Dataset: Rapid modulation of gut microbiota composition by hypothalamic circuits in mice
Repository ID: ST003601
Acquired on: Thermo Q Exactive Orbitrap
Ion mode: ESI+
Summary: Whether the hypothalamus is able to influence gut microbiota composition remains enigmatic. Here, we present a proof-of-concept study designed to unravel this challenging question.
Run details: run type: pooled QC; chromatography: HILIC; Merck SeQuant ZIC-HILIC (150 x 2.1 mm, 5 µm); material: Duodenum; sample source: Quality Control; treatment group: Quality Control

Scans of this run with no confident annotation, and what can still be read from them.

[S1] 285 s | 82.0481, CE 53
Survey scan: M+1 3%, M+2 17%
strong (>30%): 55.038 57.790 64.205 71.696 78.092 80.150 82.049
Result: Composition C4H5N2+; not identified further. What was isolated is the M+1 isotope of that ion.

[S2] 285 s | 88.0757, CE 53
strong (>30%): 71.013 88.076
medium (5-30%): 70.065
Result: C4H10NO+; most likely C4H9NO as [M+H]+. No structure assigned. The spectrum may be mixed.

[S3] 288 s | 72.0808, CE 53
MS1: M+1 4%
strong (>30%): 57.058 72.081 [C4H10N+ (precursor)]
medium (5-30%): 56.050 [C3H6N+ loss of CH4] 70.065
weak (<5%): 55.055 [C4H7+ loss of NH3] 62.276 67.271
Result: Composition C4H10N+; not identified further.

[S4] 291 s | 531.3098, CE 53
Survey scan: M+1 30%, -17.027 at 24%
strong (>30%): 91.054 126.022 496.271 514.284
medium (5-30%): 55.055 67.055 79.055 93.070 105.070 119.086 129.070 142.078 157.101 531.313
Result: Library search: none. No formula scored well. Neutral losses: NH3 to 514.284.

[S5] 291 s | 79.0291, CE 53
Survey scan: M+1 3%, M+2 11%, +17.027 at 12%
strong (>30%): 52.019 [C3H2N+ loss of HCN]
medium (5-30%): 57.599 64.518
Result: C4H3N2+; most likely C4H2N2 as [M+H]+. No structure assigned. This scan alone may not settle the call.
Chance of each structure for C4H2N2 [M+H]+: fumaronitrile, N#CC=CC#N, p=15%; 2,6-diazabicyclo[2.2.0]hexa-1(6),2,4-triene, c1nc2ncc1-2, p=3%; none of these, p=82%

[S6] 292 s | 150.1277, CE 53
strong (>30%): 91.054 [C7H7+ loss of C3H9N] 150.128 [C10H16N+ (precursor)]
medium (5-30%): 58.065 [C3H8N+ loss of C7H8] 60.991 61.011 65.039 [C5H5+ loss of C5H11N] 87.007 98.912 104.053 135.081
weak (<5%): 53.025 65.899 68.016 92.002
Result: [M]+ of C10H16N; best candidate, uncertain: Benzyltrimethylammonium, C[N+](C)(C)Cc1ccccc1. Likely class: Benzene and substituted derivatives. The spectrum may be mixed.
Chance of each structure for C10H16N [M]+: Benzyltrimethylammonium, C[N+](C)(C)Cc1ccccc1, p=50%; none of these, p=50%

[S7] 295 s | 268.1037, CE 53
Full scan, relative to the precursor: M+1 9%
strong (>30%): 136.062 [C5H6N5+ protonated adenine]
medium (5-30%): 119.035 [C5H3N4+ loss of C5H11NO4] 137.046 [C5H5N4O+ loss of C5H9NO3] 268.104 [C10H14N5O4+ (precursor)]
weak (<5%): 94.040
Result: [M+H]+ of C10H13N5O4, probably Adenosine, Nc1ncnc2c1ncn2C1OC(CO)C(O)C1O. Likely class: Purine nucleosides.
Chance of each structure for C10H13N5O4 [M+H]+: Adenosine, Nc1ncnc2c1ncn2C1OC(CO)C(O)C1O, p=84%; none of these, p=16%

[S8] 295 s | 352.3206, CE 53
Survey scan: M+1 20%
strong (>30%): 72.081 [C4H10N+] 352.321 [C22H42NO2+ (precursor)]
medium (5-30%): 55.055 [C4H7+] 67.054 [C5H7+] 70.065 [C4H8N+] 79.054 [C6H7+] 81.070 [C6H9+] 90.091 [C4H12NO+] 95.086 [C7H11+] 98.972 145.908 162.018 224.892 347.087
Result: Tentatively 2-(dimethylamino)ethyl (9Z,12Z)-octadeca-9,12-dienoate, CCCCCC=CCC=CCCCCCCCC(=O)OCCN(C)C or a related isomer (C22H41NO2, [M+H]+). Likely class: Fatty Acyls.
Chance of each structure for C22H41NO2 [M+H]+: 2-(dimethylamino)ethyl (9Z,12Z)-octadeca-9,12-dienoate, CCCCCC=CCC=CCCCCCCCC(=O)OCCN(C)C, p=53%; N-(1-hydroxybutan-2-yl)octadeca-9,12-dienamide, CCCCCC=CCC=CCCCCCCCC(=O)NC(CC)CO, p=5%; none of these, p=42%

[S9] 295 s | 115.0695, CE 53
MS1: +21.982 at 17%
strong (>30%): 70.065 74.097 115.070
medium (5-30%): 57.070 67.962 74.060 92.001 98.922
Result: Composition C4H8N3O+; not identified further. What was isolated is the M+1 isotope of that ion.

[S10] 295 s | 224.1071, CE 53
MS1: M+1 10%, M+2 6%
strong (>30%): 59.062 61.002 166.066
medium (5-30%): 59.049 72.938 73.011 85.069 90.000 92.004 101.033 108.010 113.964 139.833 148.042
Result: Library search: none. No formula scored well.

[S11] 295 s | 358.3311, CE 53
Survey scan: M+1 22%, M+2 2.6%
strong (>30%): 60.045 [C2H6NO+] 92.001 300.291 [C18H38NO2+ loss of C3H6O] 358.332 [C21H44NO3+ (precursor)]
medium (5-30%): 55.055 [C4H7+] 56.050 [C3H6N+] 58.066 [C3H8N+] 92.006 213.131 282.281
Result: Best ion formula, uncertain: C21H44NO3+.

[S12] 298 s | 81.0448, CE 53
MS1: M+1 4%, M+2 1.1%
strong (>30%): 53.998 54.034 [C3H4N+ loss of HCN] 81.045 [C4H5N2+ (precursor)]
Result: C4H5N2+; most likely C4H4N2 as [M+H]+. No structure assigned.
Chance of each structure for C4H4N2 [M+H]+: Pyrimidine, c1cncnc1, p=29%; Pyridazine, c1ccnnc1, p=7%; Pyrazine, c1cnccn1, p=7%; none of these, p=57%

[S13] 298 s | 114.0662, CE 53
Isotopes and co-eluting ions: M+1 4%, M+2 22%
strong (>30%): 114.066 [C4H8N3O+ (precursor)]
medium (5-30%): 86.071 [C3H8N3+ loss of CO]
weak (<5%): 52.983 72.044 [C3H6NO+ loss of CH2N2] 94.032 104.082
Result: C4H8N3O+; most likely C4H7N3O as [M+H]+. No structure assigned.
Chance of each structure for C4H7N3O [M+H]+: Creatinine, Cn1cc(O)nc1N, p=25%; none of these, p=75%

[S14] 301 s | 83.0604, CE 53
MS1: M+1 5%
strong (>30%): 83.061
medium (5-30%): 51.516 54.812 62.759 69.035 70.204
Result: Composition C4H7N2+; not identified further. This scan alone may not settle the call. Some main peaks are unassigned, so the spectrum may be mixed.

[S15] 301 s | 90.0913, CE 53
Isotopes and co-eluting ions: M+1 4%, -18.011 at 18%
strong (>30%): 72.081 [C4H10N+ loss of H2O] 90.091 [C4H12NO+ (precursor)]
medium (5-30%): 70.065
weak (<5%): 57.058
Result: [M+H]+ of C4H11NO, probably Dimethylethanolamine, CN(C)CCO. Likely class: Organonitrogen compounds.
Chance of each structure for C4H11NO [M+H]+: Dimethylethanolamine, CN(C)CCO, p=77%; none of these, p=23%

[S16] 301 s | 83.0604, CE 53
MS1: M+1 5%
strong (>30%): 53.003 56.050 [C3H6N+ loss of HCN]
medium (5-30%): 52.375
Result: C4H7N2+; most likely C4H6N2 as [M+H]+. No structure assigned.
Chance of each structure for C4H6N2 [M+H]+: Fomepizole, Cc1cn[nH]c1, p=15%; 1-Methylimidazole, Cn1ccnc1, p=6%; 4-methylimidazole, Cc1cnc[nH]1, p=5%; none of these, p=74%

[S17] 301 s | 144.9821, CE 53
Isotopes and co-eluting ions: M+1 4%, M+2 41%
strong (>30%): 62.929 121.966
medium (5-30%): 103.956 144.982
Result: Reads as inorganic or metal-containing ion.

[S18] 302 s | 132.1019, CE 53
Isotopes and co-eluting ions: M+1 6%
strong (>30%): 86.096 [C5H12N+ loss of CH2O2]
medium (5-30%): 55.054 [C4H7+ loss of C2H7NO2] 69.070 [C5H9+ loss of CH5NO2] 72.081 [C4H10N+ loss of C2H4O2] 86.006 115.076 [C6H11O2+ loss of NH3] 132.102 [C6H14NO2+ (precursor)]
weak (<5%): 59.019
Result: Tentatively Leucine, CC(C)CC(N)C(=O)O or a related isomer (C6H13NO2, [M+H]+). Likely class: Carboxylic acids and derivatives.
Chance of each structure for C6H13NO2 [M+H]+: Leucine, CC(C)CC(N)C(=O)O, p=28%; Isoleucine, CCC(C)C(N)C(=O)O, p=9%; none of these, p=63%

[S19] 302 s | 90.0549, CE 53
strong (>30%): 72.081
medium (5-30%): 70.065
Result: Composition C3H8NO2+; not identified further. Some main peaks are unassigned, so the spectrum may be mixed. The spectrum may be mixed.

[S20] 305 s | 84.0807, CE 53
strong (>30%): 56.050 [C3H6N+ loss of C2H4] 84.081 [C5H10N+ (precursor)]
medium (5-30%): 59.012
Result: C5H10N+; most likely C5H9N as [M+H]+. No structure assigned. The spectrum may be mixed.
Chance of each structure for C5H9N [M+H]+: Pentanenitrile, CCCCC#N, p=16%; 2-Methylbutyronitrile, CCC(C)C#N, p=6%; none of these, p=78%

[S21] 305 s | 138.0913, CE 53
strong (>30%): 138.092 [C8H12NO+ (precursor)]
medium (5-30%): 62.081 67.055 [C5H7+ loss of C3H5NO] 79.054 [C6H7+ loss of C2H5NO] 92.001 93.070 [C7H9+ loss of CH3NO] 94.066 [C6H8N+ loss of C2H4O] 95.073 96.081 [C6H10N+ loss of C2H2O] 103.054 [C8H7+ loss of H2O + NH3] 121.065 [C8H9O+ loss of NH3] 121.102
Result: Best ion formula, uncertain: C8H12NO+. The spectrum may be mixed.
Chance of each structure for C8H11NO [M+H]+: 1,2,3,4,5,6-hexahydro-7H-cyclopenta[b]pyridin-7-one, O=C1CCC2=C1NCCC2, p=14%; 2-Phenylglycinol, NC(CO)c1ccccc1, p=7%; 2-methyl-4,5,6,7-tetrahydrofuro[2,3-c]pyridine, Cc1cc2c(o1)CNCC2, p=5%; none of these, p=74%

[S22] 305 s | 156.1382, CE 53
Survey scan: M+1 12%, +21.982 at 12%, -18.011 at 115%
strong (>30%): 58.065 [C3H8N+ loss of C6H10O] 83.049 [C5H7O+ loss of C4H11N]
medium (5-30%): 55.055 [C4H7+ loss of C5H11NO] 64.911 89.016 91.999 92.005 98.097 [C6H12N+ loss of C3H6O] 115.070
Result: [M+H]+ of C9H17NO; best candidate, uncertain: Triacetonamine, CC1(C)CC(=O)CC(C)(C)N1.
Chance of each structure for C9H17NO [M+H]+: Triacetonamine, CC1(C)CC(=O)CC(C)(C)N1, p=61%; 6-amino-2,6-dimethylhept-2-en-4-one, CC(C)=CC(=O)CC(C)(C)N, p=7%; 6-amino-2-methyloct-2-en-4-one, CCC(N)CC(=O)C=C(C)C, p=3%; none of these, p=29%

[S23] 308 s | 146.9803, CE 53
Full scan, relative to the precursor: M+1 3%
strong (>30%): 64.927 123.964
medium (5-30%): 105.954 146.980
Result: Reads as inorganic or metal-containing ion.

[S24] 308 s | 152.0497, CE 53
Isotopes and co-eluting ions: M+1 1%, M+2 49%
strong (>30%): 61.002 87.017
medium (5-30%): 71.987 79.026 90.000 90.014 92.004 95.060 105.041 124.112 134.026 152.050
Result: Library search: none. No formula scored well.

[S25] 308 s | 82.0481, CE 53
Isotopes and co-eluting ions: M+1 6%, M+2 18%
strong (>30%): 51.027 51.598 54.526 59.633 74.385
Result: Composition C4H5N2+; not identified further. What was isolated is the M+1 isotope of that ion.

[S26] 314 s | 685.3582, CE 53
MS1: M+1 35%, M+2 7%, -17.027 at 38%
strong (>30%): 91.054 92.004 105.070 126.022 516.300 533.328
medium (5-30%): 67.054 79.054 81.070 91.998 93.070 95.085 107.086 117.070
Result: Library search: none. No formula scored well.

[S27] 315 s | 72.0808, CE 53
strong (>30%): 57.058 72.081 [C4H10N+ (precursor)]
medium (5-30%): 56.050 [C3H6N+ loss of CH4] 70.065
weak (<5%): 54.741 55.055 [C4H7+ loss of NH3] 56.589 56.753 63.620
Result: Composition C4H10N+; not identified further. May be an in-source fragment.

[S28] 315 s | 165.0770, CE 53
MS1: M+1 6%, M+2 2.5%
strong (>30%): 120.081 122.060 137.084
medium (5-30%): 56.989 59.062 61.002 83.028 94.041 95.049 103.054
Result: Composition C7H9N4O+; not identified further. This scan alone may not settle the call.

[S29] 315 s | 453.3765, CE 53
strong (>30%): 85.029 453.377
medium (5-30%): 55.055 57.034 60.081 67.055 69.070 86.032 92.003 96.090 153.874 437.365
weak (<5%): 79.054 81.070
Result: Composition C27H50NO4+; not identified further. Likely class: Fatty Acyls. What was isolated is the M+1 isotope of that ion.
